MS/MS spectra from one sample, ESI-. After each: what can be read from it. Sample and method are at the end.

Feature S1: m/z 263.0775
(59.014, 100) <C2H3O2->
Interpretation: C10H15O8-; most likely C10H16O8 as [M-H]-. No structure assigned. Estimated probability 0.80. CE 27.5.
Structure candidates for C9H14O6 [M+HCOO]-, most likely first: triacetin, CC(=O)OCC(COC(C)=O)OC(C)=O (0.10) | other (0.90)

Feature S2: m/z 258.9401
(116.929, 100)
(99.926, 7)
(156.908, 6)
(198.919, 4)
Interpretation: Likely inorganic or metal-containing ion. Estimated probability 0.80. CE 27.5.

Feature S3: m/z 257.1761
(257.176, 100) <C14H25O4- precursor>
(195.176, 60) <C13H23O- (loss of CH2O3)>
(239.165, 53) <C14H23O3- (loss of H2O)>
Interpretation: Probably FA 14:1;O2, C14H26O4, as [M-H]-. Estimated probability 0.75. CE 27.5.

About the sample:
Study organism: Alsophila spinulosa
MS platform: Q Exactive
Project: Reference metabolome of Alsophila spinulosa, several tissues, redundant spectra removed
